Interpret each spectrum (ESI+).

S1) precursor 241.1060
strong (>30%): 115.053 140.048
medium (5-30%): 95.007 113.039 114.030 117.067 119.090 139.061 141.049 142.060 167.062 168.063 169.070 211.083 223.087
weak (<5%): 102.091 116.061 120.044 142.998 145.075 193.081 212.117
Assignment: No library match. Formula: undetermined. Fragments with one fitting formula: 113.039 C9H5+. Retention 777 s.

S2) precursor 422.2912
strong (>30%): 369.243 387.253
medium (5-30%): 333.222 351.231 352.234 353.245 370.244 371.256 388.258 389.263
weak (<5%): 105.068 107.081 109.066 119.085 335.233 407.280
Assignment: Best ion formula, uncertain: C24H40NO5+. Another ion of the same compound would help confirm this. Retention 912 s.
Assigned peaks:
  351.231 C24H31O2+
  369.243 C24H33O3+

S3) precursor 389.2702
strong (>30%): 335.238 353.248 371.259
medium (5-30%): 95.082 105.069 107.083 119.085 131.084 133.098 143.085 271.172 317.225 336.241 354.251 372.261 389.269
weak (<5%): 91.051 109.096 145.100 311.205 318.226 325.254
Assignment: Ion C24H37O4+, likely [M+H]+ of C24H36O4; structure open. Retention 901 s.

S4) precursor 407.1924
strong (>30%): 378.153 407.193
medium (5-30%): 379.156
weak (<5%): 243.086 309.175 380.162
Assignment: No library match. Formula candidates: C19H27N4O6+ 0.08. Retention 599 s.

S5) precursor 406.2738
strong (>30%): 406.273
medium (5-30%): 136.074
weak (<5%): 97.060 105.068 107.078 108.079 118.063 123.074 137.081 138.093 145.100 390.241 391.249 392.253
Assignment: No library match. Formula candidates: C27H36NO2+ 0.37. Fragments with one fitting formula: 145.100 C11H13+. Retention 727 s.

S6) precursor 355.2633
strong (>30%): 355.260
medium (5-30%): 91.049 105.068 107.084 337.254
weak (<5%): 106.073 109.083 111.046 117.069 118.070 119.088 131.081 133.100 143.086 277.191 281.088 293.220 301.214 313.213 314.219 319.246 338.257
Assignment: Best ion formula, uncertain: C24H35O2+. Retention 814 s.

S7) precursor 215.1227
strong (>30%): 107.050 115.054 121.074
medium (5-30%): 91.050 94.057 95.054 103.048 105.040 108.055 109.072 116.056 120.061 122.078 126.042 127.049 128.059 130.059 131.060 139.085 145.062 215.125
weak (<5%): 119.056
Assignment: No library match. Formula: undetermined. Retention 641 s.

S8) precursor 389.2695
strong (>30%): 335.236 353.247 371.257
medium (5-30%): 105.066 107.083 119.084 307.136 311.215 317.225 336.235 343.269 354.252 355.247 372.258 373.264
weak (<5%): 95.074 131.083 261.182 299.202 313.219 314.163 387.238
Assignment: Ion C24H37O4+, likely [M+H]+ of C24H36O4; structure open. Likely class: Steroids and steroid derivatives. Retention 829 s.
Assigned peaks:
  317.225 C24H29+
  335.236 C24H31O+
  353.247 C24H33O2+
  371.257 C24H35O3+

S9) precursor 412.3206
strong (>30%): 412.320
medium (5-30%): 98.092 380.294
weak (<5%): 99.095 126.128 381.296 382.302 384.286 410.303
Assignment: Ion formula C27H42NO2+; adduct and structure open. Retention 656 s.

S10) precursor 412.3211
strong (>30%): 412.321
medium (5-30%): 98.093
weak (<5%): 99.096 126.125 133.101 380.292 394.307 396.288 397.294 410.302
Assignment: Ion formula C27H42NO2+; adduct and structure open. Retention 668 s.

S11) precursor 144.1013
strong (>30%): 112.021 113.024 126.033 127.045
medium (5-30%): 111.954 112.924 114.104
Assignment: Ion formula C7H14NO2+; adduct and structure open. Some main peaks are unassigned, so the spectrum may be mixed. Retention 800 s.

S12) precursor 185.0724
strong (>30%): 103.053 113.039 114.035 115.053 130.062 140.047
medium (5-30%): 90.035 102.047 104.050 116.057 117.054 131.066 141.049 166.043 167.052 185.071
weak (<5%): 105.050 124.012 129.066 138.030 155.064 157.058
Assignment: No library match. Formula: undetermined. Fragments with one fitting formula: 104.050 C7H6N+. Retention 668 s.

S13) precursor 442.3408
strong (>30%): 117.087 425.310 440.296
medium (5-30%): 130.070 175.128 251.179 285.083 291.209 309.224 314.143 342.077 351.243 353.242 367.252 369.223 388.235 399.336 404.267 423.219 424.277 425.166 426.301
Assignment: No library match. Formula: undetermined. Retention 853 s.

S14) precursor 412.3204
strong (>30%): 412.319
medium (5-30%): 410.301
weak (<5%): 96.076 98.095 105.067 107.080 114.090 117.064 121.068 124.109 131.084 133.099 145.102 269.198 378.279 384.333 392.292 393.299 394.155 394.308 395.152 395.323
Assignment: Best ion formula, uncertain: C27H42NO2+. Retention 805 s.

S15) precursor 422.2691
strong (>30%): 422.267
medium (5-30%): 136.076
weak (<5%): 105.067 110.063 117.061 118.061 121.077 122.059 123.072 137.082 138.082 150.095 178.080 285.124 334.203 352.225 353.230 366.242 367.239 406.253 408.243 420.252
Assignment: Best ion formula, uncertain: C27H36NO3+. Retention 695 s.
Assigned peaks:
  122.059 C7H8NO+
  136.076 C8H10NO+
  352.225 C23H30NO2+
  366.242 C24H32NO2+
  422.267 C27H36NO3+ (precursor)

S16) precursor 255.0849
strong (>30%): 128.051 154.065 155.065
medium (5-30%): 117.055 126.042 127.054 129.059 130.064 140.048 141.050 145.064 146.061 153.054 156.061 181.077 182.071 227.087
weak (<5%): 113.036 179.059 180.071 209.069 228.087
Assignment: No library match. Formula: undetermined. Fragments with one fitting formula: 153.054 C8H9O3+, 130.064 C9H8N+, 127.054 C10H7+, 117.055 C5H9O3+. Commonly read as 130.064 (indole methylene), though other structures fit. Retention 852 s.

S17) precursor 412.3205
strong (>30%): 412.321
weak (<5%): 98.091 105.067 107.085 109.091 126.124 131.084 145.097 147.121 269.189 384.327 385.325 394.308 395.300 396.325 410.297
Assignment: Ion formula C27H42NO2+; adduct and structure open. Retention 799 s.

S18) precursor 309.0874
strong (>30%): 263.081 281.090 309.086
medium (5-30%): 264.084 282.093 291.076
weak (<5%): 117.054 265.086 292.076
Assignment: Likely Flazin, O=C(O)c1cc2c([nH]c3ccccc32)c(-c2ccc(CO)o2)n1 (C17H12N2O4, [M+H]+). Retention 718 s.
Candidates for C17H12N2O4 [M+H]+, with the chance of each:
  Flazin, O=C(O)c1cc2c([nH]c3ccccc32)c(-c2ccc(CO)o2)n1 0.74
  something else 0.26
Assigned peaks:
  263.081 C16H11N2O2+
  281.090 C16H13N2O3+
  291.076 C17H11N2O3+
  309.086 C17H13N2O4+ (precursor)

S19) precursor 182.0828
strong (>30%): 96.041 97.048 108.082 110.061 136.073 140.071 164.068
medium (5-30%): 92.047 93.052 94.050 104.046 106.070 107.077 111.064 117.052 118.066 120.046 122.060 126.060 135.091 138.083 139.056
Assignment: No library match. Formula: undetermined. Mass differences fit C2H2O to 140.071, C2H4O2 to 122.060, CH2O2 + H2O to 118.066, C2H2O3 to 108.082. Fragments with one fitting formula: 122.060 C7H8NO+. Retention 826 s.

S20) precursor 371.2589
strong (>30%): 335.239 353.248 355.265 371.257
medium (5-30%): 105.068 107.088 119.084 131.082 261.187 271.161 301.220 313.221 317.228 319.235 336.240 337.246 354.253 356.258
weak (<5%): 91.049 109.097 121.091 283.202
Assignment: Ion formula C24H35O3+; adduct and structure open. This scan alone may not settle the call. Retention 818 s.

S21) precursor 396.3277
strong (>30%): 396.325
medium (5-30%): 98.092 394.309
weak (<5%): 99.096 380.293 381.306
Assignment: Ion formula C27H42NO+; adduct and structure open. Retention 760 s.

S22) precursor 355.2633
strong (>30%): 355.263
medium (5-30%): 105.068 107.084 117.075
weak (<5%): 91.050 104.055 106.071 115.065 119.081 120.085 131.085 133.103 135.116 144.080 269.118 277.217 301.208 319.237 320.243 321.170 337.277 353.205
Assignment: Ion formula C24H35O2+; adduct and structure open. This scan alone may not settle the call. Retention 811 s.

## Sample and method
Species: Microbacteriaceae
MS platform: micrOTOF-Q II
Setting: marine, Antarctica
Medium: A1 liquid medium
Method: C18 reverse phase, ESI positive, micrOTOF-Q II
Insecticidal activity class: C
Extract: ethyl acetate
Material: bacterial culture extract
Title: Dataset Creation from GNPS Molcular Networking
Tags: Marine, Bacteria
